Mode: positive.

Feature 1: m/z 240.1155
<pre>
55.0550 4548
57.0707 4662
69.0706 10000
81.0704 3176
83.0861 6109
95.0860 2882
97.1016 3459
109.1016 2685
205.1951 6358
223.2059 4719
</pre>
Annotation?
Best ion formula, uncertain: C13H19ClNO+. (p = 0.53). Elutes at 9.2 min.
Peak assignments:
109.1016 = C8H13+
97.1016 = C7H13+
95.0860 = C7H11+
83.0861 = C6H11+
81.0704 = C6H9+
69.0706 = C5H9+
57.0707 = C4H9+
55.0550 = C4H7+

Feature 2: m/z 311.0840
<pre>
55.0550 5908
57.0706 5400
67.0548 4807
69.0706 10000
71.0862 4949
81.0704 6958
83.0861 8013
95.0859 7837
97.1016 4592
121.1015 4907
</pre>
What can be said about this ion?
Best ion formula, uncertain: C12H15N4O4S+. This scan alone may not settle the call. (p = 0.58). Elutes at 8.7 min.
Peak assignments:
121.1015 = C9H13+
95.0859 = C7H11+
83.0861 = C6H11+
81.0704 = C6H9+
71.0862 = C5H11+
69.0706 = C5H9+
67.0548 = C5H7+
57.0706 = C4H9+
55.0550 = C4H7+

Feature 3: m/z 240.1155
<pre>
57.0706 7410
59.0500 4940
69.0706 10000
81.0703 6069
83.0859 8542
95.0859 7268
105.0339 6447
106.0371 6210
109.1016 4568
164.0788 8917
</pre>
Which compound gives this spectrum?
Best ion formula, uncertain: C13H19ClNO+. This scan alone may not settle the call. (p = 0.74). Elutes at 8.6 min.
Peak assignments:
109.1016 = C8H13+
105.0339 = C7H5O+
95.0859 = C7H11+
83.0859 = C6H11+
81.0703 = C6H9+
69.0706 = C5H9+
59.0500 = C3H7O+
57.0706 = C4H9+

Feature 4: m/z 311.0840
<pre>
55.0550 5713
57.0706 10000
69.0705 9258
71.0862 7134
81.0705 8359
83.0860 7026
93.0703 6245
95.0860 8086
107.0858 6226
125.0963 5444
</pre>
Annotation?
Ranked ion formulas (unconfirmed): C18H16O3P+ (84% of fragment height); C19H16ClO2+ (84% of fragment height). Fragments with one fitting formula: 107.0858 C8H11+, 95.0860 C7H11+, 93.0703 C7H9+, 83.0860 C6H11+, 81.0705 C6H9+, 71.0862 C5H11+, 69.0705 C5H9+, 57.0706 C4H9+, 55.0550 C4H7+. Elutes at 7.7 min.

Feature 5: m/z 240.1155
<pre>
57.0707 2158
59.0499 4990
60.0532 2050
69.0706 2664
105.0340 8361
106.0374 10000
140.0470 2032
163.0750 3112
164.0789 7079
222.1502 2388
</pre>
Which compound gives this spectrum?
Best ion formula, uncertain: C13H19ClNO+. This scan alone may not settle the call. (p = 0.71). Elutes at 8.1 min.
Peak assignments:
105.0340 = C7H5O+
69.0706 = C5H9+
59.0499 = C3H7O+
57.0707 = C4H9+

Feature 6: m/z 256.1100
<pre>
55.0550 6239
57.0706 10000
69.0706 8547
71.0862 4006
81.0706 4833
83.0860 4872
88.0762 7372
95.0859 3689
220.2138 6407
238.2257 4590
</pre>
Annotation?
Likely formula C13H18ClNO2 ([M+H]+, ion C13H19ClNO2+). This scan alone may not settle the call. (p = 0.76). Elutes at 7.8 min.
Peak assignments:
95.0859 = C7H11+
88.0762 = C4H10NO+
83.0860 = C6H11+
81.0706 = C6H9+
71.0862 = C5H11+
69.0706 = C5H9+
57.0706 = C4H9+
55.0550 = C4H7+

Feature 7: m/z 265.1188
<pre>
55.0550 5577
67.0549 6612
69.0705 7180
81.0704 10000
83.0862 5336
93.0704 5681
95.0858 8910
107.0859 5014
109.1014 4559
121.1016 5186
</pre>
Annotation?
Composition C13H17N2O4+; not identified further. This scan alone may not settle the call. (p = 0.93). Elutes at 9.2 min.
Peak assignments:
121.1016 = C9H13+
109.1014 = C8H13+
107.0859 = C8H11+
95.0858 = C7H11+
93.0704 = C7H9+
83.0862 = C6H11+
81.0704 = C6H9+
69.0705 = C5H9+
67.0549 = C5H7+
55.0550 = C4H7+

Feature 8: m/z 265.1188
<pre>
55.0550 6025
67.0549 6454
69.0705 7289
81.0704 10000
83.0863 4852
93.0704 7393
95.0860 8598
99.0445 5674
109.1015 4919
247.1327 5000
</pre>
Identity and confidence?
Likely formula C13H16N2O4 ([M+H]+, ion C13H17N2O4+). This scan alone may not settle the call. (p = 0.73). Elutes at 7.5 min.
Peak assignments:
109.1015 = C8H13+
99.0445 = C5H7O2+
95.0860 = C7H11+
93.0704 = C7H9+
83.0863 = C6H11+
81.0704 = C6H9+
69.0705 = C5H9+
67.0549 = C5H7+
55.0550 = C4H7+
Candidates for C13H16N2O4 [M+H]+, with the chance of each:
Phenylacetylglutamine, NC(=O)CCC(NC(=O)Cc1ccccc1)C(=O)O (0.23)
not listed (0.77)

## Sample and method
Source given for the study: chemicals
MS platform: Q Exactive Plus
Study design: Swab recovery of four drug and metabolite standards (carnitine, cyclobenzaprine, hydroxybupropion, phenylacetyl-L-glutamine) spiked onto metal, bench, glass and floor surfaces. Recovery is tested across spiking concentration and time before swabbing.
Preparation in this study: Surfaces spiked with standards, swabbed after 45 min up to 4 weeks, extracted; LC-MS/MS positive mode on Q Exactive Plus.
Material: phenylacetyl L-glutamine
Time: 45 min
Setting: Floor surface
Dose: 0.1 uM
Title: Swabbing Project Massive Documents data
